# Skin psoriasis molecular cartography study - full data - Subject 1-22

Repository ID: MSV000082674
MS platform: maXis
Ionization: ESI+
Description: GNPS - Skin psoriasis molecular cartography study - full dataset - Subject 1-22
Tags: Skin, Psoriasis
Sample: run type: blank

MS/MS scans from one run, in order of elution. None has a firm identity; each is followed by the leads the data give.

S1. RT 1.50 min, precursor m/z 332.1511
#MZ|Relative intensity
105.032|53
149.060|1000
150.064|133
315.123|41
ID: [M+NH4]+ of C18H18O5; best candidate, uncertain: Diethylene glycol dibenzoate, O=C(OCCOCCOC(=O)c1ccccc1)c1ccccc1. This scan alone may not settle the call. Estimated probability 0.68.
Assigned peaks: 105.032: C7H5O+ | 149.060: C9H9O2+ | 315.123: C18H19O5+ loss of NH3
Ranked candidates for C18H18O5 [M+NH4]+: Diethylene glycol dibenzoate, O=C(OCCOCCOC(=O)c1ccccc1)c1ccccc1 (0.68) | none of these (0.32)

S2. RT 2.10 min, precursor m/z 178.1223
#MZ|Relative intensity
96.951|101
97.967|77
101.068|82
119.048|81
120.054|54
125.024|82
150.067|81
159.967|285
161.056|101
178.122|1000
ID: Neutral losses: C3H9N to 119.048. Formula: undetermined. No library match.

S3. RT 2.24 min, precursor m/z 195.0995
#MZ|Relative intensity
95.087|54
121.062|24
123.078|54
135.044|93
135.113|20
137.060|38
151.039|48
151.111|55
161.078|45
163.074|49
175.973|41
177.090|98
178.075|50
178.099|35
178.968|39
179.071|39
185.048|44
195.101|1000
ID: Neutral losses: CH4O to 163.074, CO2 to 151.111. Formula: undetermined. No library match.

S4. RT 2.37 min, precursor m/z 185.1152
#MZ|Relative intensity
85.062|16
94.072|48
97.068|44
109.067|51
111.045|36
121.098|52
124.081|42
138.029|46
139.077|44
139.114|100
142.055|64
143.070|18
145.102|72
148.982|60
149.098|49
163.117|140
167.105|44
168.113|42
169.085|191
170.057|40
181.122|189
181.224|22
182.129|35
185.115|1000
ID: Neutral losses: H2O to 167.105. Formula: undetermined. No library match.

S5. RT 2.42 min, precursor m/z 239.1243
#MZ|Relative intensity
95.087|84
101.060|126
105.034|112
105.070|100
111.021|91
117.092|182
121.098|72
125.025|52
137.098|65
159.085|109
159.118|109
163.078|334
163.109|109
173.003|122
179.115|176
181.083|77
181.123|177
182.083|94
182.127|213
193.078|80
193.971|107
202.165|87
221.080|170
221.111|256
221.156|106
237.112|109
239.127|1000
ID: Low-mass fragments fit 117.092 C6H13O2+, 101.060 C5H9O2+, 95.087 C7H11+. Formula: undetermined. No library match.

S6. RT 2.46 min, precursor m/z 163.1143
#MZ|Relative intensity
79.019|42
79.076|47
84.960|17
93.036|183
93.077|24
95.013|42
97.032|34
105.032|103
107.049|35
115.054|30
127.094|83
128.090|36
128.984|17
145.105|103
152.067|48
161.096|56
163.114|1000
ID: Ion formula probably C8H19OS+. This spectrum alone may not be enough to confirm it.

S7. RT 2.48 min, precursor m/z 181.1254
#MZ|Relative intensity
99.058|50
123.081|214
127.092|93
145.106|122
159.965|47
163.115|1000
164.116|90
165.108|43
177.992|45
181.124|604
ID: Neutral losses: H2O to 163.115. Formula: undetermined. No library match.

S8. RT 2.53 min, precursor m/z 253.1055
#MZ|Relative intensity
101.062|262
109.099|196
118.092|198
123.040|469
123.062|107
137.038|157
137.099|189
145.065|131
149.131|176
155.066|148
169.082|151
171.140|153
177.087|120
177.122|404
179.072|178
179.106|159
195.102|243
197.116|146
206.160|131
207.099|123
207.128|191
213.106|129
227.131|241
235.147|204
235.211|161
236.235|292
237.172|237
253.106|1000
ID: Ion formula probably C11H18NaO5+. Another ion of the same compound would help confirm this.

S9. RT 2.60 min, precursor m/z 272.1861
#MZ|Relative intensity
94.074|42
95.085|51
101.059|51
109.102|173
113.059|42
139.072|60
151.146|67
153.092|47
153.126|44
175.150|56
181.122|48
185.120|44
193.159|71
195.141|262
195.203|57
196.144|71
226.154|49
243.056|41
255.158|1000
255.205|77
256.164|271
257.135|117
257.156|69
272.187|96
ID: Ion formula probably C14H26NO4+. Estimated probability 0.60.
Assigned peaks: 95.085: C7H11+ | 101.059: C5H9O2+ | 113.059: C6H9O2+ | 181.122: C11H17O2+ loss of C3H9NO2 | 193.159: C13H21O+ loss of CH5NO3 | 255.158: C14H23O4+ loss of NH3 | 272.187: C14H26NO4+ (precursor)

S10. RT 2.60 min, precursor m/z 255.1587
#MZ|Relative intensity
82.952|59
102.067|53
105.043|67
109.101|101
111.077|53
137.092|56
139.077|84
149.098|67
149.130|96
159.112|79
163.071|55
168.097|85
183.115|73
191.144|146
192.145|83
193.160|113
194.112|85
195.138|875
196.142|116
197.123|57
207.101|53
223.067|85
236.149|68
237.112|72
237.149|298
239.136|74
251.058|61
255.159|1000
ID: Ion C14H23O4+, likely [M+H]+ of C14H22O4; structure open. Estimated probability 0.77.
Assigned peaks: 109.101: C8H13+ | 191.144: C13H19O+ loss of CH2O2 + H2O | 195.138: C12H19O2+ loss of C2H4O2 | 207.101: C12H15O3+ loss of C2H8O | 237.149: C14H21O3+ loss of H2O | 255.159: C14H23O4+ (precursor)

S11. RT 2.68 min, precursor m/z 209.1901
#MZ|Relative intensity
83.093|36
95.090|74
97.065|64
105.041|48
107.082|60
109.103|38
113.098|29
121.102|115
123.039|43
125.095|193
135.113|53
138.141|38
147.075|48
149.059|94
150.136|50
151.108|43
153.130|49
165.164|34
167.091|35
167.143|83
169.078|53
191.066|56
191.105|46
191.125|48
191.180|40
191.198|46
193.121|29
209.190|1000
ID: Ion formula C14H25O+; adduct and structure open.

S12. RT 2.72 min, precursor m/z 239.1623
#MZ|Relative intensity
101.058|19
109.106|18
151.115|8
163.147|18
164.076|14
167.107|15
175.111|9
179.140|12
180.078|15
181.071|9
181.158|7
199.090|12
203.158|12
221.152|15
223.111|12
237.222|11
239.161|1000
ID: Ion formula C12H24NaO3+; adduct and structure open. Another ion of the same compound would help confirm this.

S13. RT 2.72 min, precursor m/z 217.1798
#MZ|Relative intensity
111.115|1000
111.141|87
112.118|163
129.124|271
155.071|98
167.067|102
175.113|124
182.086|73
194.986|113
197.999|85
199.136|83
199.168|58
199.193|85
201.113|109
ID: Ion formula C12H25O3+; adduct and structure open. Some main peaks are unassigned, so the spectrum may be mixed.

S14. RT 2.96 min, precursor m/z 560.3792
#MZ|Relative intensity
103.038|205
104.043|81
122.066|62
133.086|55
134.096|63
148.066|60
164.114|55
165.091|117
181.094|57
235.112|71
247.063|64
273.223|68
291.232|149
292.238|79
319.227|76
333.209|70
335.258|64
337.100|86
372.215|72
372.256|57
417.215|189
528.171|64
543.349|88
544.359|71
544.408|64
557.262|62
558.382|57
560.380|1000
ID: Low-mass fragments fit 134.096 C9H12N+, 103.038 C4H7O3+. Formula: undetermined. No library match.

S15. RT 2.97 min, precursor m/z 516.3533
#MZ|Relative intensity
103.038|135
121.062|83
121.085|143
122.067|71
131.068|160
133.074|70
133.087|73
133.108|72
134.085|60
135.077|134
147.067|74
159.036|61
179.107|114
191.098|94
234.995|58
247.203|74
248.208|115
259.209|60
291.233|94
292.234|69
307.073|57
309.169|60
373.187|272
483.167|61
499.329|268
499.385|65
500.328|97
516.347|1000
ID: Neutral losses: NH3 to 499.329. Low-mass fragments fit 133.087 C6H13O3+, 121.085 C5H13O3+, 103.038 C4H7O3+. Possible markers: 133.087 (polyethylene glycol unit). Tentative formulas, best first: C26H51N3O5P+ 0.42. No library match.

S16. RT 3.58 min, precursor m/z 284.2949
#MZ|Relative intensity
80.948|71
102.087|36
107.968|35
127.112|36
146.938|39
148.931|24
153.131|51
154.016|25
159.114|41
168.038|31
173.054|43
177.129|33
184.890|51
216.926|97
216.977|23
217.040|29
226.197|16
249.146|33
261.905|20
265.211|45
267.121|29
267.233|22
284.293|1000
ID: Ion formula probably C18H38NO+.

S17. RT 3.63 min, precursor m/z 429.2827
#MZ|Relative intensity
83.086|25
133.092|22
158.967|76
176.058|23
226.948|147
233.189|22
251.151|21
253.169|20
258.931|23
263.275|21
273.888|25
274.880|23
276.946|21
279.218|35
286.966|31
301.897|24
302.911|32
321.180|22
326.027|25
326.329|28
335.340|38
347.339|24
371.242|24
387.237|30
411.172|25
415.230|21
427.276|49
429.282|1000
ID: Neutral losses: C3H6 to 387.237. Low-mass fragments fit 83.086 C6H11+. Formula: undetermined. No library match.

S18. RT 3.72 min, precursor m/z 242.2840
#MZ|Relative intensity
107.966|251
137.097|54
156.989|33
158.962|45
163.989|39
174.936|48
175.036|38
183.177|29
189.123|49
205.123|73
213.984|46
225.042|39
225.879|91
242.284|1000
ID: Ion formula C16H36N+; adduct and structure open.

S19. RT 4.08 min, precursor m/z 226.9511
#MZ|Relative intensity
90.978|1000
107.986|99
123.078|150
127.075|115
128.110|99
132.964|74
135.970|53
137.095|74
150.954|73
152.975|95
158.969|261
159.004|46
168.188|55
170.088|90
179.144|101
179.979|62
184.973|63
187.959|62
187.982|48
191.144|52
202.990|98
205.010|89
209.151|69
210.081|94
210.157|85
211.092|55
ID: Likely inorganic or metal-containing ion. This scan alone may not settle the call. Estimated probability 0.78.
